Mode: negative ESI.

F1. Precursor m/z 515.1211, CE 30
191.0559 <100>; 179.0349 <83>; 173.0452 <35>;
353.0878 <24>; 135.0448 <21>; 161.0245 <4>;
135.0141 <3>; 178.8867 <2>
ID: Likely 3,4-di-O-caffeoylquinic acid, O=C(C=Cc1ccc(O)c(O)c1)OC1CC(O)(C(=O)O)CC(O)C1OC(=O)C=Cc1ccc(O)c(O)c1 (C25H24O12, [M-H]-). Class: Organooxygen compounds. RT 287 s.
Peak assignments: 135.0448 = C8H7O2- (piece *C=Cc1ccc(O)c(O)c1); 161.0245 = C9H5O3- (piece *C(=O)C=Cc1ccc(O)c(O)c1); 173.0452 = C7H9O5-; 179.0349 = C9H7O4- caffeate; 191.0559 = C7H11O6- quinate; 353.0878 = C16H17O9-
Ranked candidates for C25H24O12 [M-H]-: 3,4-di-O-caffeoylquinic acid, O=C(C=Cc1ccc(O)c(O)c1)OC1CC(O)(C(=O)O)CC(O)C1OC(=O)C=Cc1ccc(O)c(O)c1 (0.70); Isochlorogenic acid A, O=C(C=Cc1ccc(O)c(O)c1)OC1CC(O)(C(=O)O)CC(OC(=O)C=Cc2ccc(O)c(O)c2)C1O (0.05); something else (0.25)

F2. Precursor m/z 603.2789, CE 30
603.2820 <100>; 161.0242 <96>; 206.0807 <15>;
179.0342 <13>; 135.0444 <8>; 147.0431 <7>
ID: Tentative composition C32H43O11-. RT 288 s.
Peak assignments: 135.0444 = C8H7O2-; 161.0242 = C9H5O3-; 179.0342 = C9H7O4-; 603.2820 = C32H43O11- (precursor)

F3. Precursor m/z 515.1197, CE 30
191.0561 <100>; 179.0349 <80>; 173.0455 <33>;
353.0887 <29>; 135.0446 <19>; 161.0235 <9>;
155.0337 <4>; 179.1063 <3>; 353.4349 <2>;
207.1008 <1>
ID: Likely 3,4-di-O-caffeoylquinic acid, O=C(C=Cc1ccc(O)c(O)c1)OC1CC(O)(C(=O)O)CC(O)C1OC(=O)C=Cc1ccc(O)c(O)c1 (C25H24O12, [M-H]-). Class: Organooxygen compounds. RT 298 s.
Peak assignments: 135.0446 = C8H7O2- (piece *C=Cc1ccc(O)c(O)c1); 161.0235 = C9H5O3- (piece *C(=O)C=Cc1ccc(O)c(O)c1); 173.0455 = C7H9O5-; 179.0349 = C9H7O4- caffeate; 191.0561 = C7H11O6- quinate; 353.0887 = C16H17O9-
Ranked candidates for C25H24O12 [M-H]-: 3,4-di-O-caffeoylquinic acid, O=C(C=Cc1ccc(O)c(O)c1)OC1CC(O)(C(=O)O)CC(O)C1OC(=O)C=Cc1ccc(O)c(O)c1 (0.70); Isochlorogenic acid A, O=C(C=Cc1ccc(O)c(O)c1)OC1CC(O)(C(=O)O)CC(OC(=O)C=Cc2ccc(O)c(O)c2)C1O (0.05); something else (0.25)

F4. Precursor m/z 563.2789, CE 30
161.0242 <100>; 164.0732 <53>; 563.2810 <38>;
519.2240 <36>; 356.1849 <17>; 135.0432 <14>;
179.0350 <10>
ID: Tentative composition C30H41O10-. What was isolated is the M+2 isotope of that ion. The spectrum may be mixed. RT 298 s.

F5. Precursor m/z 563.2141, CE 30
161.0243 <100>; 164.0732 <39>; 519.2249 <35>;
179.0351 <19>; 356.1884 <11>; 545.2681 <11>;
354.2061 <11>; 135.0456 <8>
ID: Likely formula C28H36O12 ([M-H]-, ion C28H35O12-). The spectrum may be mixed. RT 299 s.
Peak assignments: 135.0456 = C8H7O2-; 161.0243 = C9H5O3-; 179.0351 = C9H7O4-; 354.2061 = C19H30O6-•; 519.2249 = C27H35O10-

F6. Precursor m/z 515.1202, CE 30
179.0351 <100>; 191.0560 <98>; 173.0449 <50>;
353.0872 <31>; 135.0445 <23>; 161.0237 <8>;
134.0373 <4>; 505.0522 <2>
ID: Likely 3,4-di-O-caffeoylquinic acid, O=C(C=Cc1ccc(O)c(O)c1)OC1CC(O)(C(=O)O)CC(O)C1OC(=O)C=Cc1ccc(O)c(O)c1 (C25H24O12, [M-H]-). Class: Organooxygen compounds. RT 301 s.
Peak assignments: 135.0445 = C8H7O2- (piece *C=Cc1ccc(O)c(O)c1); 161.0237 = C9H5O3- (piece *C(=O)C=Cc1ccc(O)c(O)c1); 173.0449 = C7H9O5-; 179.0351 = C9H7O4- caffeate; 191.0560 = C7H11O6- quinate; 353.0872 = C16H17O9-
Ranked candidates for C25H24O12 [M-H]-: 3,4-di-O-caffeoylquinic acid, O=C(C=Cc1ccc(O)c(O)c1)OC1CC(O)(C(=O)O)CC(O)C1OC(=O)C=Cc1ccc(O)c(O)c1 (0.70); Isochlorogenic acid A, O=C(C=Cc1ccc(O)c(O)c1)OC1CC(O)(C(=O)O)CC(OC(=O)C=Cc2ccc(O)c(O)c2)C1O (0.05); something else (0.25)

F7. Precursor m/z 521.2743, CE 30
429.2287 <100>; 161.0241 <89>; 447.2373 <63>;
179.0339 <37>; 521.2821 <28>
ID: Composition C28H41O9-; not identified further. A better scan would help confirm this. RT 306 s.
Peak assignments: 161.0241 = C9H5O3-; 179.0339 = C9H7O4-; 429.2287 = C25H33O6-; 447.2373 = C25H35O7-

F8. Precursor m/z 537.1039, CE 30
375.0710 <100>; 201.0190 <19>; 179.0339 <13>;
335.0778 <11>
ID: Tentatively 3,4-di-O-caffeoylquinic acid, O=C(C=Cc1ccc(O)c(O)c1)OC1CC(O)(C(=O)O)CC(O)C1OC(=O)C=Cc1ccc(O)c(O)c1 (C25H24O12, [M+Na-2H]-). Another ion of the same compound would help confirm this. RT 307 s.
Peak assignments: 179.0339 = C9H7O4-; 335.0778 = C16H15O8-

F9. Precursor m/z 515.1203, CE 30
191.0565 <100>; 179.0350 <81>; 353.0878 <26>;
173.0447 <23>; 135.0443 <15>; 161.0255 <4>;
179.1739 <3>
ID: Likely 3,4-di-O-caffeoylquinic acid, O=C(C=Cc1ccc(O)c(O)c1)OC1CC(O)(C(=O)O)CC(O)C1OC(=O)C=Cc1ccc(O)c(O)c1 (C25H24O12, [M-H]-). Class: Organooxygen compounds. RT 308 s.
Peak assignments: 135.0443 = C8H7O2- (piece *C=Cc1ccc(O)c(O)c1); 173.0447 = C7H9O5-; 179.0350 = C9H7O4- caffeate; 191.0565 = C7H11O6- quinate; 353.0878 = C16H17O9-
Ranked candidates for C25H24O12 [M-H]-: 3,4-di-O-caffeoylquinic acid, O=C(C=Cc1ccc(O)c(O)c1)OC1CC(O)(C(=O)O)CC(O)C1OC(=O)C=Cc1ccc(O)c(O)c1 (0.70); Isochlorogenic acid A, O=C(C=Cc1ccc(O)c(O)c1)OC1CC(O)(C(=O)O)CC(OC(=O)C=Cc2ccc(O)c(O)c2)C1O (0.05); something else (0.25)

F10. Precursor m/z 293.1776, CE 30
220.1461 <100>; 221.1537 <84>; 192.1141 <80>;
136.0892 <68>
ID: Likely formula C17H26O4 ([M-H]-, ion C17H25O4-). A better scan would help confirm this. RT 310 s.
Peak assignments: 136.0892 = C9H12O-•; 220.1461 = C14H20O2-•; 221.1537 = C14H21O2-
Ranked candidates for C17H26O4 [M-H]-: 6-Gingerol, CCCCCC(O)CC(=O)CCc1ccc(O)c(OC)c1 (0.23); something else (0.77)

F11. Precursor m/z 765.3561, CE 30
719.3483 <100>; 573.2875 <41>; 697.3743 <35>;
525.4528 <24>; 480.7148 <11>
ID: Tentative composition C35H57O18-. RT 312 s.

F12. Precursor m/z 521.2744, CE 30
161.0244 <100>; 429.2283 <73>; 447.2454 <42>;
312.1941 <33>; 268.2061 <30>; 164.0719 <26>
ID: Likely formula C28H42O9 ([M-H]-, ion C28H41O9-). A better scan would help confirm this. RT 317 s.
Peak assignments: 161.0244 = C9H5O3-; 312.1941 = C17H28O5-•; 429.2283 = C25H33O6-

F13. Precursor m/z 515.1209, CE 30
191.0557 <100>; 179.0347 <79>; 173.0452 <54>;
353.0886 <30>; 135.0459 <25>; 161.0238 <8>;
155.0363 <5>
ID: Likely 3,4-di-O-caffeoylquinic acid, O=C(C=Cc1ccc(O)c(O)c1)OC1CC(O)(C(=O)O)CC(O)C1OC(=O)C=Cc1ccc(O)c(O)c1 (C25H24O12, [M-H]-). Class: Organooxygen compounds. RT 318 s.
Peak assignments: 135.0459 = C8H7O2- (piece *C=Cc1ccc(O)c(O)c1); 161.0238 = C9H5O3- (piece *C(=O)C=Cc1ccc(O)c(O)c1); 173.0452 = C7H9O5-; 179.0347 = C9H7O4- caffeate; 191.0557 = C7H11O6- quinate; 353.0886 = C16H17O9-
Ranked candidates for C25H24O12 [M-H]-: 3,4-di-O-caffeoylquinic acid, O=C(C=Cc1ccc(O)c(O)c1)OC1CC(O)(C(=O)O)CC(O)C1OC(=O)C=Cc1ccc(O)c(O)c1 (0.70); Isochlorogenic acid A, O=C(C=Cc1ccc(O)c(O)c1)OC1CC(O)(C(=O)O)CC(OC(=O)C=Cc2ccc(O)c(O)c2)C1O (0.05); something else (0.25)

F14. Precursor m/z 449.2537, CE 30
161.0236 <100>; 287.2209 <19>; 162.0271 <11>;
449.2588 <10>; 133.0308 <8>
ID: Tentative composition C25H37O7-. A better scan would help confirm this. RT 327 s.
Peak assignments: 161.0236 = C9H5O3-; 449.2588 = C25H37O7- (precursor)

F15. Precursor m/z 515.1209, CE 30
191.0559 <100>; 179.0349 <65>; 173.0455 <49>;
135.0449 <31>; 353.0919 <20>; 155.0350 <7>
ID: Likely 3,4-di-O-caffeoylquinic acid, O=C(C=Cc1ccc(O)c(O)c1)OC1CC(O)(C(=O)O)CC(O)C1OC(=O)C=Cc1ccc(O)c(O)c1 (C25H24O12, [M-H]-). Class: Organooxygen compounds. RT 329 s.
Peak assignments: 135.0449 = C8H7O2- (piece *C=Cc1ccc(O)c(O)c1); 155.0350 = C7H7O4-; 173.0455 = C7H9O5-; 179.0349 = C9H7O4- caffeate; 191.0559 = C7H11O6- quinate
Ranked candidates for C25H24O12 [M-H]-: 3,4-di-O-caffeoylquinic acid, O=C(C=Cc1ccc(O)c(O)c1)OC1CC(O)(C(=O)O)CC(O)C1OC(=O)C=Cc1ccc(O)c(O)c1 (0.70); Isochlorogenic acid A, O=C(C=Cc1ccc(O)c(O)c1)OC1CC(O)(C(=O)O)CC(OC(=O)C=Cc2ccc(O)c(O)c2)C1O (0.05); something else (0.25)

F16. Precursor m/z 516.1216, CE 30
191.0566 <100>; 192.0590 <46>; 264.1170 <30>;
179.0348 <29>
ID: Tentatively 3,4-di-O-caffeoylquinic acid, O=C(C=Cc1ccc(O)c(O)c1)OC1CC(O)(C(=O)O)CC(O)C1OC(=O)C=Cc1ccc(O)c(O)c1 (C25H24O12, [M-H]-). What was isolated is the M+1 isotope of that ion. RT 331 s.

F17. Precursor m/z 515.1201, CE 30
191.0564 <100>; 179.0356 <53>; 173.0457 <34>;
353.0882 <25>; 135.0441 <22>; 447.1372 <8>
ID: Likely 3,4-di-O-caffeoylquinic acid, O=C(C=Cc1ccc(O)c(O)c1)OC1CC(O)(C(=O)O)CC(O)C1OC(=O)C=Cc1ccc(O)c(O)c1 (C25H24O12, [M-H]-). Class: Organooxygen compounds. RT 339 s.
Peak assignments: 135.0441 = C8H7O2- (piece *C=Cc1ccc(O)c(O)c1); 173.0457 = C7H9O5-; 179.0356 = C9H7O4- caffeate; 191.0564 = C7H11O6- quinate; 353.0882 = C16H17O9-
Ranked candidates for C25H24O12 [M-H]-: 3,4-di-O-caffeoylquinic acid, O=C(C=Cc1ccc(O)c(O)c1)OC1CC(O)(C(=O)O)CC(O)C1OC(=O)C=Cc1ccc(O)c(O)c1 (0.70); Isochlorogenic acid A, O=C(C=Cc1ccc(O)c(O)c1)OC1CC(O)(C(=O)O)CC(OC(=O)C=Cc2ccc(O)c(O)c2)C1O (0.05); something else (0.25)

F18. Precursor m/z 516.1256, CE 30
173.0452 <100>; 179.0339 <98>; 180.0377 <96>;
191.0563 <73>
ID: Tentatively 3,4-di-O-caffeoylquinic acid, O=C(C=Cc1ccc(O)c(O)c1)OC1CC(O)(C(=O)O)CC(O)C1OC(=O)C=Cc1ccc(O)c(O)c1 (C25H24O12, [M-H]-). What was isolated is the M+1 isotope of that ion. RT 345 s.

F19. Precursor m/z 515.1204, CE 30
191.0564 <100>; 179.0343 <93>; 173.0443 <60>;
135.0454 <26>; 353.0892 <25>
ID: Likely 3,4-di-O-caffeoylquinic acid, O=C(C=Cc1ccc(O)c(O)c1)OC1CC(O)(C(=O)O)CC(O)C1OC(=O)C=Cc1ccc(O)c(O)c1 (C25H24O12, [M-H]-). Class: Organooxygen compounds. RT 349 s.
Peak assignments: 135.0454 = C8H7O2- (piece *C=Cc1ccc(O)c(O)c1); 179.0343 = C9H7O4- caffeate; 191.0564 = C7H11O6- quinate
Ranked candidates for C25H24O12 [M-H]-: 3,4-di-O-caffeoylquinic acid, O=C(C=Cc1ccc(O)c(O)c1)OC1CC(O)(C(=O)O)CC(O)C1OC(=O)C=Cc1ccc(O)c(O)c1 (0.70); Isochlorogenic acid A, O=C(C=Cc1ccc(O)c(O)c1)OC1CC(O)(C(=O)O)CC(OC(=O)C=Cc2ccc(O)c(O)c2)C1O (0.05); something else (0.25)

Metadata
Organism: Ipomoea batatas
MS platform: Shimadzu LCMS-9030
Preparation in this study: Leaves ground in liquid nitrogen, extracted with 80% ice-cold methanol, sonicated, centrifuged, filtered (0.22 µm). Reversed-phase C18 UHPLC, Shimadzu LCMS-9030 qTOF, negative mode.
Run details: extract: 80% methanol; material: leaves; method: reversed-phase C18, negative mode, Shimadzu LCMS-9030 qTOF; strain: Blesbok; number: 2
Data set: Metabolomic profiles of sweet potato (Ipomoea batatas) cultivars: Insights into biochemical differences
